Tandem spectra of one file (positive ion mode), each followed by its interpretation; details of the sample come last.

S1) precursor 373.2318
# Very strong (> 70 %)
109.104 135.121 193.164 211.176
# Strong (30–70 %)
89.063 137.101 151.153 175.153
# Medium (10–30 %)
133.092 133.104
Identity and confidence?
Mass differences fit C6H10O5 to 211.176. Retention time: 3.6 min.

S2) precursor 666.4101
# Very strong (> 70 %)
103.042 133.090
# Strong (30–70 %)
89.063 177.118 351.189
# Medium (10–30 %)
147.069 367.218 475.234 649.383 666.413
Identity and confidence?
Mass differences fit NH3 to 649.383. Retention time: 3.5 min.

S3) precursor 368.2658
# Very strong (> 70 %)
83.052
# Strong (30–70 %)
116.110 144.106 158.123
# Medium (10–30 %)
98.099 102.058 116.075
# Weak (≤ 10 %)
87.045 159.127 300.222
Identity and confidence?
By mass alone: 87.045 C4H7O2+. Retention time: 3.6 min.

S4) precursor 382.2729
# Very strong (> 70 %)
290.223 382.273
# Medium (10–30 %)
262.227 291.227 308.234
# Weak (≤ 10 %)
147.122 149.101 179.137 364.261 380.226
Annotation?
Formula candidates: C20H36N3O4+ (62% of fragment height). Retention time: 4.1 min.

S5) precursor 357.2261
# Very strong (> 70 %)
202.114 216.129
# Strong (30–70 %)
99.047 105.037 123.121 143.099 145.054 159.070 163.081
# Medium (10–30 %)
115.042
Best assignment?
No annotation. Retention time: 3.5 min.

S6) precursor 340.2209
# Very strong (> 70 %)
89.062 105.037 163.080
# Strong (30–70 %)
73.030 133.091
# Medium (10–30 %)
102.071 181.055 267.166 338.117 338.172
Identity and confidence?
By mass alone: 73.030 C3H5O2+. Retention time: 3.5 min.

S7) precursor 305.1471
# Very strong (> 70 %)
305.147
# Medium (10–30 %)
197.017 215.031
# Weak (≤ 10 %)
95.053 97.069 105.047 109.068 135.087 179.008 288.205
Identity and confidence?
Not annotated. Retention time: 3.9 min.

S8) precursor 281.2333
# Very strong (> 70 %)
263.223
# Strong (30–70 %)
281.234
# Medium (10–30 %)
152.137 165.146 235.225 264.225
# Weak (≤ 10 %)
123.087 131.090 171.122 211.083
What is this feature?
Formula candidates: C15H29N4O+ (32% of fragment height). Mass differences fit H2O to 263.223. Retention time: 4.2 min.

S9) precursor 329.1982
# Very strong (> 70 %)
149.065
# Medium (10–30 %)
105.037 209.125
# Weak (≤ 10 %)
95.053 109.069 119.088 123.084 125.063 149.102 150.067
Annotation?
Ion formula probably C17H29O6+. Another ion of the same compound would help confirm this. Some main peaks are unassigned, so the spectrum may be mixed. Retention time: 3.5 min.

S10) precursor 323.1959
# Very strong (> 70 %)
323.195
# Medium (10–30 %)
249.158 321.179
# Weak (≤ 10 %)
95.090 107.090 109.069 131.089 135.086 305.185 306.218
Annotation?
Mass differences fit H2O to 305.185. Retention time: 4.1 min.

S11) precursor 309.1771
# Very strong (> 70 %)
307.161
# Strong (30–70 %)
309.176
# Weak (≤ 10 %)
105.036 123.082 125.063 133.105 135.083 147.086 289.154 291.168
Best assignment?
Formula candidates: C13H30N2O2PS+ (72% of fragment height). Retention time: 3.6 min.

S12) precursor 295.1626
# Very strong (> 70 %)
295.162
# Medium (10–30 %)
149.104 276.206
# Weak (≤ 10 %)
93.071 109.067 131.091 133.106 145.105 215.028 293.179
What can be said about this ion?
Mass differences fit C6H10O4 to 149.104. By mass alone: 109.067 C7H9O+, 93.071 C7H9+. Retention time: 4.0 min.

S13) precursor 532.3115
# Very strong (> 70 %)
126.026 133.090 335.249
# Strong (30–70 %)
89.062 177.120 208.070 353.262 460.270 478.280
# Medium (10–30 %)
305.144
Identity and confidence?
Mass differences fit 3 H2O to 478.280. Retention time: 3.9 min.

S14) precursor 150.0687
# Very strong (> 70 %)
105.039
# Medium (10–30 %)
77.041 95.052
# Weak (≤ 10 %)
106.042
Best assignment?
Formula candidates: C4H12N3OS+ (74% of fragment height). Retention time: 3.7 min.

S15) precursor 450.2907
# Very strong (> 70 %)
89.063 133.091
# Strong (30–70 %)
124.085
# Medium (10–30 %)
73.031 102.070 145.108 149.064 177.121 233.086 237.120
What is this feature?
Unassigned. Retention time: 3.8 min.

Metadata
Species: Homo sapiens
Instrument: maXis
Preparation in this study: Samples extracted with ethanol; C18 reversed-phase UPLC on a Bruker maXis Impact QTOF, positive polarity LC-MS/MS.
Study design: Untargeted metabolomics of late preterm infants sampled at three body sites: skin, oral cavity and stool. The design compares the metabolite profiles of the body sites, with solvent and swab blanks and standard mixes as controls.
Clinical group: healthy late preterm infant
Method: C18 RP-UPLC maXis Impact positive mode
Material: feces
Tags: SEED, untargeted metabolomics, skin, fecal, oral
